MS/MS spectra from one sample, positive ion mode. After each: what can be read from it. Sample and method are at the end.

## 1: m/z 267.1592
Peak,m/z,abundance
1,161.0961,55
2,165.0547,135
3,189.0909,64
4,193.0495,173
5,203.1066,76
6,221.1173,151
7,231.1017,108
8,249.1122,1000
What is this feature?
Ion formula C15H23O4+; adduct and structure open. Some main peaks are unassigned, so the spectrum may be mixed. It comes off at 6.1 min.

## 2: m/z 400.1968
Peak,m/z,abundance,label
1,89.0598,710,C4H9O2+
2,133.0860,446,C6H13O3+
3,283.1697,417,
4,301.1436,495,C18H21O4+
5,301.1802,645,
6,319.1539,626,C18H23O5+
7,319.1911,924,
8,329.1753,655,
9,337.1650,355,C18H25O6+
10,347.1486,631,C19H23O6+
11,347.1861,946,
12,365.1587,868,C19H25O7+
13,365.1972,1000,
14,383.1701,447,C19H27O8+
Identity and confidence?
C19H30NO8+; most likely C19H26O8 as [M+NH4]+. No structure assigned. It comes off at 6.0 min.

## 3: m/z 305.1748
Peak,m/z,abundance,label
1,95.0857,249,C7H11+
2,105.0699,263,C8H9+
3,107.0855,276,C8H11+
4,109.0649,300,C7H9O+
5,135.0805,258,C9H11O+
6,145.1012,280,C11H13+
7,157.1012,252,C12H13+
8,159.1168,264,C12H15+
9,171.1170,297,C13H15+
10,241.1590,249,C17H21O+
11,269.1538,662,C18H21O2+
12,287.1646,805,C18H23O3+
13,287.2115,874,
14,305.1755,1000,C18H25O4+ (precursor)
What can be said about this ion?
Ion formula C18H25O4+; adduct and structure open. It comes off at 6.4 min.
Candidates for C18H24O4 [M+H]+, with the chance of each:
- 7% C=C1CCC(C2CC(=O)OC2=O)C(=O)CCC2C1CC2(C)C
- 4% CC1CCC2C3=C1C(=O)OC3(O)C1(C)CC(=O)CC1CC2C
- 89% other

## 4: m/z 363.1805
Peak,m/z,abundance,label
1,81.0701,301,C6H9+
2,95.0492,406,C6H7O+
3,105.0699,340,C8H9+
4,107.0856,354,C8H11+
5,109.0649,328,C7H9O+
6,119.0854,315,C9H11+
7,133.1012,304,C10H13+
8,145.1013,293,C11H13+
9,285.1488,293,C18H21O3+
10,299.1643,414,C19H23O3+
11,317.1751,324,C19H25O4+
12,327.1590,444,C20H23O4+
13,345.1706,677,C20H25O5+
14,363.1799,1000,C20H27O6+ (precursor)
What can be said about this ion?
C20H27O6+; most likely C20H26O6 as [M+H]+. No structure assigned. It comes off at 6.5 min.

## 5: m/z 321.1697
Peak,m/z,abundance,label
1,81.0701,450,C6H9+
2,93.0699,389,C7H9+
3,95.0856,440,C7H11+
4,107.0856,291,C8H11+
5,109.0649,358,C7H9O+
6,193.1046,410,
7,243.1381,319,C16H19O2+
8,257.1538,382,C17H21O2+
9,258.1129,315,
10,261.1481,299,C16H21O3+
11,285.1492,440,C18H21O3+
12,289.1469,490,
13,303.1606,1000,
14,321.1711,975,C18H25O5+ (precursor)
Annotation?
Ion formula C18H25O5+; adduct and structure open. It comes off at 6.0 min.

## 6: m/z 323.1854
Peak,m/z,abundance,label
1,95.0856,134,C7H11+
2,99.0805,186,C6H11O+
3,109.1013,209,C8H13+
4,126.0220,202,
5,151.0755,291,C9H11O2+
6,169.1588,261,C11H21O+
7,170.1622,668,
8,197.1535,215,C12H21O2+
9,198.1571,789,
10,235.1330,1000,C14H19O3+
11,269.1537,288,C18H21O2+
12,287.1645,249,C18H23O3+
13,305.1750,497,C18H25O4+
14,323.1851,630,C18H27O5+ (precursor)
What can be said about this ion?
Ion formula C18H27O5+; adduct and structure open. This scan alone may not settle the call. It comes off at 6.4 min.

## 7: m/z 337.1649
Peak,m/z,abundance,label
1,107.0855,479,C8H11+
2,109.0649,587,C7H9O+
3,119.0855,434,C9H11+
4,137.0598,873,C8H9O2+
5,145.1012,430,C11H13+
6,175.1118,586,C12H15O+
7,193.1223,473,C12H17O2+
8,231.1377,411,C15H19O2+
9,259.1343,508,
10,273.1496,704,C17H21O3+
11,277.1434,724,C16H21O4+
12,301.1448,801,
13,319.1556,1000,
14,337.1660,777,C18H25O6+ (precursor)
Identity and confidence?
Ion formula C18H25O6+; adduct and structure open. It comes off at 6.0 min.

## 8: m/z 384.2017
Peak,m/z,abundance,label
1,243.1383,281,C16H19O2+
2,257.1548,279,
3,285.1497,399,C18H21O3+
4,303.1240,203,
5,303.1602,723,C18H23O4+
6,313.1447,252,
7,321.1340,263,C17H21O6+
8,321.1710,592,
9,331.1552,739,C19H23O5+
10,331.1917,264,
11,349.1284,349,
12,349.1660,1000,
13,367.1383,278,
14,367.1772,526,
Annotation?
C19H30NO7+; most likely C19H26O7 as [M+NH4]+. No structure assigned. It comes off at 6.2 min.

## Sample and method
Source given for the study: environmental samples
Instrument: Q Exactive
Study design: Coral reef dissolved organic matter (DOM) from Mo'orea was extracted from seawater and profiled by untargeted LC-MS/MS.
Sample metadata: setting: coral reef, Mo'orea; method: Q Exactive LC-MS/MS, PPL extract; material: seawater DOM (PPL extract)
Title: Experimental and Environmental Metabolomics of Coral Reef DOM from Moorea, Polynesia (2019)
